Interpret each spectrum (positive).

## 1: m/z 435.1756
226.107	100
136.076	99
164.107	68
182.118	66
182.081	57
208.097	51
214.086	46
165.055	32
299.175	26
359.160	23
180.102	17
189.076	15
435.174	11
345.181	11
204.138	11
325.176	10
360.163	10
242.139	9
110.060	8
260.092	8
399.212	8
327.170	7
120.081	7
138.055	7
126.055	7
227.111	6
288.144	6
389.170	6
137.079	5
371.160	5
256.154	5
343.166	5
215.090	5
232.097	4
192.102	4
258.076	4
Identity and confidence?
C21H27N2O8+; most likely C21H26N2O8 as [M+H]+. No structure assigned. Likely class: Carboxylic acids and derivatives. Estimated probability 0.89. Eluted at 3.2 min.

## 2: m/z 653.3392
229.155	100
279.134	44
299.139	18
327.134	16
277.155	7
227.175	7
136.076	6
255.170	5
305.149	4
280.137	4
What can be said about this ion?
C31H49N4O11+; most likely C31H48N4O11 as [M+H]+. No structure assigned. A better scan would help confirm this. Estimated probability 0.83. Eluted at 3.4 min.

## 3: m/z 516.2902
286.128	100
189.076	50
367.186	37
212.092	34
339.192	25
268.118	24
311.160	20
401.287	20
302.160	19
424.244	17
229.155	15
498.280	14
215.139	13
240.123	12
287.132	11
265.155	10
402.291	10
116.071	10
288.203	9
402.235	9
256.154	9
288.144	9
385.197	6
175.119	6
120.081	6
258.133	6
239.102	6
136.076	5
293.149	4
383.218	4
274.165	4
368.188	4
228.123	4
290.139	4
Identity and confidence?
C24H42N3O9+; most likely C24H41N3O9 as [M+H]+. No structure assigned. Estimated probability 0.89. Eluted at 3.5 min.

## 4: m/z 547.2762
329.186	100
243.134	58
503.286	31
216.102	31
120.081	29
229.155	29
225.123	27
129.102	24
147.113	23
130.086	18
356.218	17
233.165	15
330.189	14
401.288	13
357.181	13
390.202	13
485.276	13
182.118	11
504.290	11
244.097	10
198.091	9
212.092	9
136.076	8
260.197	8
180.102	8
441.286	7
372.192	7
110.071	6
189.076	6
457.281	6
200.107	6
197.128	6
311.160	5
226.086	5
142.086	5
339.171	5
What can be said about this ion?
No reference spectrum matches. Ranked ion formulas (unconfirmed): C27H39N4O8+ (score 0.19, explains 93%). Precursor loses CO2 to 503.286. Small ions: 147.113 C6H15N2O2+, 142.086 C7H12NO2+, 136.076 C8H10NO+, 130.086 C6H12NO2+, 110.071 C5H8N3+. Eluted at 3.5 min.

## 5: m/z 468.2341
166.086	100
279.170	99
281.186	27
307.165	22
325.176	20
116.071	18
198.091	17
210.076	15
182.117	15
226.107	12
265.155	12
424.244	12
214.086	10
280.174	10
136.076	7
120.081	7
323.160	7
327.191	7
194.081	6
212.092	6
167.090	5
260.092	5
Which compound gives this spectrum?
C22H34N3O8+; most likely C22H30N2O8 as [M+NH4]+. No structure assigned. A better scan would help confirm this. Estimated probability 0.78. Eluted at 3.7 min.

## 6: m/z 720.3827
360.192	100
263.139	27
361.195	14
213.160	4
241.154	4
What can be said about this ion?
Tentative composition C35H54N5O11+. Estimated probability 0.53. Eluted at 3.7 min.

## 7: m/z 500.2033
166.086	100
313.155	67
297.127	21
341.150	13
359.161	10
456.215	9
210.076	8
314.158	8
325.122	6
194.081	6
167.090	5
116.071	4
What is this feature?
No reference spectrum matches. Ranked ion formulas (unconfirmed): C25H30N3O8+ (score 0.43, explains 93%). Eluted at 3.8 min.

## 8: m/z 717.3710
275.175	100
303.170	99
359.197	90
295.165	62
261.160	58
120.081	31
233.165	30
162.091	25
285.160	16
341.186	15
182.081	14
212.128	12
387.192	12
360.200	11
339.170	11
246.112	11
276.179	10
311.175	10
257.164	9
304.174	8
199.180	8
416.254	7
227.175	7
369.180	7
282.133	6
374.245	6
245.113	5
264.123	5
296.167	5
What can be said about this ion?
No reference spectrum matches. Ranked ion formulas (unconfirmed): C36H53N4O11+ (score 0.10, explains 100%). Eluted at 4.4 min.

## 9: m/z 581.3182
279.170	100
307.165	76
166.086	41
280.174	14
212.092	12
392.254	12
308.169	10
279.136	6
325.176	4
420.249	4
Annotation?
Tentative composition C26H46N4NaO9+. Another ion of the same compound would help confirm this. Estimated probability 0.55. Eluted at 4.4 min.

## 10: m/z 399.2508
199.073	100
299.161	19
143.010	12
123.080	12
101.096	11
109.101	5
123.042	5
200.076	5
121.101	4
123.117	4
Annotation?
Likely Tri(butoxyethyl)phosphate, CCCCOCCOP(=O)(OCCOCCCC)OCCOCCCC (C18H39O7P, [M+H]+). Likely class: Organic phosphoric acids and derivatives. Estimated probability 0.90. Eluted at 7.5 min.
Chance of each structure for C18H39O7P [M+H]+: Tri(butoxyethyl)phosphate, CCCCOCCOP(=O)(OCCOCCCC)OCCOCCCC (90%); none of these (10%)

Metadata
Organism: Roseateles sp. YR242
Instrument: Q Exactive
Study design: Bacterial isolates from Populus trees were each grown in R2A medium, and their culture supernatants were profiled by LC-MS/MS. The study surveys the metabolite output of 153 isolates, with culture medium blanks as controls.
Medium: R2A
Material: culture supernatant
Method: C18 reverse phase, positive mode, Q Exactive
Extract: methanol-water (1:1)
Strain: Roseateles sp. YR242
Dataset: Populus trees 153 microbial isolates
